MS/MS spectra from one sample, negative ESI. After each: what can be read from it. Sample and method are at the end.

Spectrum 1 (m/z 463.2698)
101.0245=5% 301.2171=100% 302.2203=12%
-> C26H39O7-; most likely C26H40O7 as [M-H]-. No structure assigned. Energy setting: 27.5.

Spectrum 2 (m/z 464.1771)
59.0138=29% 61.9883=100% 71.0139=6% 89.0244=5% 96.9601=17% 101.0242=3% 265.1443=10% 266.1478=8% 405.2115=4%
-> Small ions: 71.0139 C3H3O2-, 59.0138 C2H3O2-. Energy setting: 27.5.

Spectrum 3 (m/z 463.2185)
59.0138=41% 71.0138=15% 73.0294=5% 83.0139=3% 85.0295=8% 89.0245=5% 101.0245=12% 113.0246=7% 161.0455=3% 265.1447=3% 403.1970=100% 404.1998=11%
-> Composition C21H35O11-; not identified further. Energy setting: 27.5.

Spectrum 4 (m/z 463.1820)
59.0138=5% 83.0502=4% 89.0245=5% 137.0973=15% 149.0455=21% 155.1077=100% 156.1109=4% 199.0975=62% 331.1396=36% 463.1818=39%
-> Tentative composition C20H31O12-. Energy setting: 27.5.
Fragment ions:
- 463.1818: C20H31O12- precursor
- 199.0975: C10H15O4-
- 155.1077: C9H15O2-
- 149.0455: C5H9O5-
- 137.0973: C9H13O-
- 89.0245: C3H5O3-
- 59.0138: C2H3O2-

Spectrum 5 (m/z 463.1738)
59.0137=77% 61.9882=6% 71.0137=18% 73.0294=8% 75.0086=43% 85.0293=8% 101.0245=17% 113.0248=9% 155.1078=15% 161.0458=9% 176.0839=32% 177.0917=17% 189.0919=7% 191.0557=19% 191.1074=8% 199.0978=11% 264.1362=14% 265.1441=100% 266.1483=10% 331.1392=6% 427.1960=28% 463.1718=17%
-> Tentative composition C21H32ClO9-. Energy setting: 27.5.
Fragment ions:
- 463.1718: C21H32ClO9- precursor
- 199.0978: C10H15O4-
- 191.1074: C12H15O2-
- 189.0919: C12H13O2-
- 177.0917: C11H13O2-
- 176.0839: C11H12O2-•
- 161.0458: C6H9O5-
- 155.1078: C9H15O2-
- 113.0248: C5H5O3-
- 101.0245: C4H5O3-
- 85.0293: C4H5O2-
- 75.0086: C2H3O3-
- 73.0294: C3H5O2-
- 71.0137: C3H3O2-
- 59.0137: C2H3O2-

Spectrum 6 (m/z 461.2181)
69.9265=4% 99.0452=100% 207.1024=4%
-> C25H33O8-; most likely C25H34O8 as [M-H]-. No structure assigned. Energy setting: 27.5.
Fragment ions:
- 99.0452: C5H7O2-

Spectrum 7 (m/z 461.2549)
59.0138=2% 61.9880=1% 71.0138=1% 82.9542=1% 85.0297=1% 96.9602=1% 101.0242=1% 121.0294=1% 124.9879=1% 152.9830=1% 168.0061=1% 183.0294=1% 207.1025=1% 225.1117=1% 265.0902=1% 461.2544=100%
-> Tentative composition C26H37O7-. Energy setting: 27.5.
Fragment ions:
- 461.2544: C26H37O7- precursor
- 207.1025: C12H15O3-
- 168.0061: C7H4O5-•
- 121.0294: C7H5O2-
- 101.0242: C4H5O3-
- 85.0297: C4H5O2-
- 71.0138: C3H3O2-
- 59.0138: C2H3O2-

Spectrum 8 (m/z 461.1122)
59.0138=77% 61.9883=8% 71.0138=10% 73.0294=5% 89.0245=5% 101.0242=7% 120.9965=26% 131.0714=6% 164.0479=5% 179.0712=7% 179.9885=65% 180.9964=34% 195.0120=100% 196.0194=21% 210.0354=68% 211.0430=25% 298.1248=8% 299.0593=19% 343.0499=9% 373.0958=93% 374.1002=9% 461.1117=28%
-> Neutral losses: C6H10O5 to 299.0593. Small ions: 131.0714 C6H11O3-, 101.0242 C4H5O3-, 73.0294 C3H5O2-, 71.0138 C3H3O2-, 59.0138 C2H3O2-. Energy setting: 27.5.

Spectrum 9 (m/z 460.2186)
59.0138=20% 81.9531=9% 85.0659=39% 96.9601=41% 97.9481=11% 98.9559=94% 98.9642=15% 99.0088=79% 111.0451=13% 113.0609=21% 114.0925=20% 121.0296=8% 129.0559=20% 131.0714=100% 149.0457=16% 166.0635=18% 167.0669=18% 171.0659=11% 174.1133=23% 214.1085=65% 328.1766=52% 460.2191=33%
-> Neutral losses: C5H8O4 to 328.1766. Small ions: 131.0714 C6H11O3-, 129.0559 C6H9O3-, 114.0925 C6H12NO-, 113.0609 C6H9O2-, 111.0451 C6H7O2-, 99.0088 C4H3O3-, 85.0659 C5H9O-, 59.0138 C2H3O2-. Energy setting: 27.5.

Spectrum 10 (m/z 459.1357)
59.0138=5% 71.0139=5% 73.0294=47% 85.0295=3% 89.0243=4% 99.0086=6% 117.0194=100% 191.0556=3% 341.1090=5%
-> Tentative composition C16H27O15-. Energy setting: 27.5.
Fragment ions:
- 341.1090: C12H21O11-
- 117.0194: C4H5O4-
- 99.0086: C4H3O3-
- 73.0294: C3H5O2-
- 71.0139: C3H3O2-
- 59.0138: C2H3O2-

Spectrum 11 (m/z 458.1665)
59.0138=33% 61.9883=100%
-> Small ions: 59.0138 C2H3O2-. Formula candidates: C20H28NO11- (score 0.88, explains 80%). Energy setting: 27.5.

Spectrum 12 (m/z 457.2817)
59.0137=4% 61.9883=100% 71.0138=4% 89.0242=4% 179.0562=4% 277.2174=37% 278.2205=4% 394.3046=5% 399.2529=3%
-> Formula candidates: C25H37N4O4- (score 0.08, explains 66%). Energy setting: 27.5.

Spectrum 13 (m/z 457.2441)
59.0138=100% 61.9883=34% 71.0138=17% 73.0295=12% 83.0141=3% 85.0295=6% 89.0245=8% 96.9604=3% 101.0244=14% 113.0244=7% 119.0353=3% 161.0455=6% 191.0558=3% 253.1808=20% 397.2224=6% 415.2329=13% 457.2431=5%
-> Tentative composition C23H37O9-. Energy setting: 27.5.
Fragment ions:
- 457.2431: C23H37O9- precursor
- 253.1808: C15H25O3-
- 161.0455: C6H9O5-
- 113.0244: C5H5O3-
- 101.0244: C4H5O3-
- 89.0245: C3H5O3-
- 85.0295: C4H5O2-
- 73.0295: C3H5O2-
- 71.0138: C3H3O2-
- 59.0138: C2H3O2-

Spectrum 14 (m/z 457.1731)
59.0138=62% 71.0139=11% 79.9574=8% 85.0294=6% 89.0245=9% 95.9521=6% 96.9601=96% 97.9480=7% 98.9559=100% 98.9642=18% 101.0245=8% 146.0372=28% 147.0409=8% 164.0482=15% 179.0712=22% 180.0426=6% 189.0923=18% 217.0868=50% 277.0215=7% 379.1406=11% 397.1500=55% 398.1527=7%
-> Likely magnesium adduct ion: MgC18H31N3O7S-. Energy setting: 27.5.

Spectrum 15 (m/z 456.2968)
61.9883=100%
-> Tentative composition C24H42NO7-. Energy setting: 27.5.

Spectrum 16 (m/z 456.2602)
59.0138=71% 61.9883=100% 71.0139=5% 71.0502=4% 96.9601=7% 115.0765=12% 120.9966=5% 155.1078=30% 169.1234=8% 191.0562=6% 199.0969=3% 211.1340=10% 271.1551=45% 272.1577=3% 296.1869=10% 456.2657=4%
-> Tentative composition C23H38NO8-. Energy setting: 27.5.
Fragment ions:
- 456.2657: C23H38NO8- precursor
- 296.1869: C16H26NO4-
- 271.1551: C14H23O5-
- 211.1340: C12H19O3-
- 191.0562: C7H11O6-
- 169.1234: C10H17O2-
- 155.1078: C9H15O2-
- 115.0765: C6H11O2-
- 71.0502: C4H7O-
- 71.0139: C3H3O2-
- 59.0138: C2H3O2-

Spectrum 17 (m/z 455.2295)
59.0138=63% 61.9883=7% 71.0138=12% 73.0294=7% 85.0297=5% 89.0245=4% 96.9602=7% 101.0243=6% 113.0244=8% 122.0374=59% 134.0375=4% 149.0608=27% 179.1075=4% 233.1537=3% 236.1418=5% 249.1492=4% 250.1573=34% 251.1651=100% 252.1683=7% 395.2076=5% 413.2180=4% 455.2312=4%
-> Tentative composition C23H35O9-. Energy setting: 27.5.
Fragment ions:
- 455.2312: C23H35O9- precursor
- 395.2076: C21H31O7- (C2H4O2 lost)
- 251.1651: C15H23O3-
- 250.1573: C15H22O3-•
- 149.0608: C9H9O2-
- 122.0374: C7H6O2-•
- 113.0244: C5H5O3-
- 101.0243: C4H5O3-
- 89.0245: C3H5O3-
- 85.0297: C4H5O2-
- 73.0294: C3H5O2-
- 71.0138: C3H3O2-
- 59.0138: C2H3O2-

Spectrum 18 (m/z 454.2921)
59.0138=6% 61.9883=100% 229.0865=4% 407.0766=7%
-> Small ions: 59.0138 C2H3O2-. Formula candidates: C23H40N3O6- (score 0.43, explains 53%). Energy setting: 27.5.

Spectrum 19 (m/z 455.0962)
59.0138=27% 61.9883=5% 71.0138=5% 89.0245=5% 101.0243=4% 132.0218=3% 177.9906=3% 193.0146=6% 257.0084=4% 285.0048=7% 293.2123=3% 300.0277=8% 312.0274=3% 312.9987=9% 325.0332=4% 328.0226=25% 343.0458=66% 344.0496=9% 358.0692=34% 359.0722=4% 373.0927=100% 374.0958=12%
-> Small ions: 89.0245 C3H5O3-, 71.0138 C3H3O2-, 59.0138 C2H3O2-. Energy setting: 27.5.

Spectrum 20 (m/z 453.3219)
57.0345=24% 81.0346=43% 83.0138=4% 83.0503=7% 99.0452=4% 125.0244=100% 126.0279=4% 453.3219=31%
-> Small ions: 125.0244 C6H5O3-, 83.0503 C5H7O-, 81.0346 C5H5O-, 57.0345 C3H5O-. Energy setting: 27.5.

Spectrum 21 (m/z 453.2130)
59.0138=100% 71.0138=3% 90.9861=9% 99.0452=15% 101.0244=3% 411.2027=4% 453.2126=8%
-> Tentative composition C23H33O9-. Energy setting: 27.5.
Fragment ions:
- 453.2126: C23H33O9- precursor
- 99.0452: C5H7O2-
- 59.0138: C2H3O2-

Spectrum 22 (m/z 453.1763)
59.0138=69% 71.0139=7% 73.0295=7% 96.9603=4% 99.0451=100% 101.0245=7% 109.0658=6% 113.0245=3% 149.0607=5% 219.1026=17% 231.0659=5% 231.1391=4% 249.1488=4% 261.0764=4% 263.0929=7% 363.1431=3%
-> Tentative composition C22H29O10-. Energy setting: 27.5.
Fragment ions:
- 263.0929: C14H15O5-
- 231.1391: C15H19O2-
- 219.1026: C13H15O3-
- 149.0607: C9H9O2-
- 109.0658: C7H9O-
- 101.0245: C4H5O3-
- 99.0451: C5H7O2-
- 73.0295: C3H5O2-
- 71.0139: C3H3O2-
- 59.0138: C2H3O2-

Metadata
Source given for the study: Helianthus annuus
Acquired on: Q Exactive
Title: Reference metabolome of Helianthus annuus, several tissues, redundant spectra removed
